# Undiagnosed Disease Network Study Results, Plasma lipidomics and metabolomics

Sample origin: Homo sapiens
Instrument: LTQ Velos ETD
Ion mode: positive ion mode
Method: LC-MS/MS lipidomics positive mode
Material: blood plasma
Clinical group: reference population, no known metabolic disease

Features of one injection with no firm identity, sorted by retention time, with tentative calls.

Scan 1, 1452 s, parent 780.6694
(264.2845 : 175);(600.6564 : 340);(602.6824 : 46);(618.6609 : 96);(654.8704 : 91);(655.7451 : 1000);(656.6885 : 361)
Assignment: Ion formula C47H90NO7+; adduct and structure open. This scan alone may not settle the call.

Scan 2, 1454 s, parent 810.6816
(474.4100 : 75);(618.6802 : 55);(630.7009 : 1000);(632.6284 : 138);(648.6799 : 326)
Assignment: Ion formula C48H92NO8+; adduct and structure open. This scan alone may not settle the call. (p = 0.98)

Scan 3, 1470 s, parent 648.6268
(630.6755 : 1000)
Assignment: Likely inorganic or metal-containing ion. (p = 0.65)

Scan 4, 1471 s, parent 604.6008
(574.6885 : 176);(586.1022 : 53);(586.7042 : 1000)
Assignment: Ion formula C40H78NO2+; adduct and structure open. This scan alone may not settle the call. Some main peaks are unassigned, so the spectrum may be mixed.

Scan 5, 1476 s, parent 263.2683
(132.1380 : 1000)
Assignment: Ion formula probably C14H35N2O2+. (p = 0.74).
Peaks:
  132.1380: C7H18NO+

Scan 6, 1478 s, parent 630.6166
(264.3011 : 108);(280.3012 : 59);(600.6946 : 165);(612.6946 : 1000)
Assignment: Ion formula probably C42H80NO2+. This scan alone may not settle the call. Some main peaks are unassigned, so the spectrum may be mixed.

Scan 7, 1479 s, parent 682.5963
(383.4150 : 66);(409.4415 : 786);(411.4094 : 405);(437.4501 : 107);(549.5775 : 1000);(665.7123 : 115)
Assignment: Ion formula C41H80NO6+; adduct and structure open. This scan alone may not settle the call.

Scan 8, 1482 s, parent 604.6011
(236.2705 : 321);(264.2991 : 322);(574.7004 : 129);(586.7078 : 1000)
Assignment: Ion formula C40H78NO2+; adduct and structure open. This scan alone may not settle the call. Some main peaks are unassigned, so the spectrum may be mixed.
